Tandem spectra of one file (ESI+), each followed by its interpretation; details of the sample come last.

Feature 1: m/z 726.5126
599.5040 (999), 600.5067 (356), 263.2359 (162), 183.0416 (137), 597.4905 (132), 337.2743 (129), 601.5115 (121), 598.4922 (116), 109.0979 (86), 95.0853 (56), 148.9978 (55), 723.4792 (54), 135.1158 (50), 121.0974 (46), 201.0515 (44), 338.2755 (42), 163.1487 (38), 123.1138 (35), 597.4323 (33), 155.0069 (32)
Tentative composition C41H74O8P+. The selected precursor is its M+1 isotope peak. Estimated probability 0.65. Eluted at 553 s.

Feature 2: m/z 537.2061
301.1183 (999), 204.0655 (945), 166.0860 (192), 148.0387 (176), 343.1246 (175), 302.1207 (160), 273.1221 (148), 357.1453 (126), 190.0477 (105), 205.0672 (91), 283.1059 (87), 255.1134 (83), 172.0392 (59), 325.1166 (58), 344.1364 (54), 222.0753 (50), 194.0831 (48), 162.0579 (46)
Tentative composition C25H33N2O11+. Estimated probability 0.70. Eluted at 216 s.
Peak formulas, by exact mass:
  357.1453 C24H21O3+
  343.1246 C15H21NO8+•
  325.1166 C18H17N2O4+
  301.1183 C16H17N2O4+
  283.1059 C16H15N2O3+
  273.1221 C15H17N2O3+
  222.0753 C11H12NO4+
  204.0655 C11H10NO3+
  190.0477 C10H8NO3+
  172.0392 C10H6NO2+
  166.0860 C9H12NO2+
  148.0387 C8H6NO2+

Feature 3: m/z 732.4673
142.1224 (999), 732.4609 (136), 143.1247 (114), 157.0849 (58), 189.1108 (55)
Tentatively Spinosyn A, CCC1CCCC(OC2CCC(N(C)C)C(C)O2)C(C)C(=O)C2=CC3C(C=CC4CC(OC5OC(C)C(OC)C(OC)C5OC)CC43)C2CC(=O)O1 or a related isomer (C41H65NO10, [M+H]+). Estimated probability 0.52. Eluted at 380 s.
Structure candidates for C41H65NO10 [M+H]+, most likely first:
  0.52 Spinosyn A, CCC1CCCC(OC2CCC(N(C)C)C(C)O2)C(C)C(=O)C2=CC3C(C=CC4CC(OC5OC(C)C(OC)C(OC)C5OC)CC43)C2CC(=O)O1
  0.05 CCC1CCCC(OC2CCC(N(C)C)C(C)O2)C(C)C(=O)C2=CC3C(C=CC4CC(OC5OC(C)C(OC)C(OC)C5CO)CC43)C2CC(=O)O1
  0.04 Spinosyn L, CCC1CCCC(OC2CCC(N(C)C)C(C)O2)C(C)C(=O)C2=CC3C(C=C(C)C4CC(OC5OC(C)C(OC)C(O)C5OC)CC43)C2CC(=O)O1
  0.39 not listed
Peak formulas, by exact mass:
  732.4609 C41H66NO10+ precursor
  189.1108 C9H17O4+
  157.0849 C8H13O3+
  142.1224 C8H16NO+

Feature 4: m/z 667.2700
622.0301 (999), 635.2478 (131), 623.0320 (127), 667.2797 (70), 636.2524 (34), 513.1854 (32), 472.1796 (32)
Tentative composition C35H40N4NaO8+. A better scan would help confirm this. Some main peaks are unassigned, so the spectrum may be mixed. Eluted at 310 s.

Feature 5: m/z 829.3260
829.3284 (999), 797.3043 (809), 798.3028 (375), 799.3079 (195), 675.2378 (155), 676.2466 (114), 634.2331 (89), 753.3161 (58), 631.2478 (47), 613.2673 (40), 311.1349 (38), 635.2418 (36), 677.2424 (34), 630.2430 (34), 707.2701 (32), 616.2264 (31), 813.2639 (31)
Composition C41H50N4NaO13+; not identified further. This ion alone may not settle the call. Eluted at 283 s.

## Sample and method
Source given for the study: food metagenome
MS platform: maXis
Extract: ethanol-water
Method: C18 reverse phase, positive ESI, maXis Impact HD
Material: food
Project: GFOP - Food - Plate1-26;28
Keywords: Food, Global FoodOmics, GFOP, Beverage
Repository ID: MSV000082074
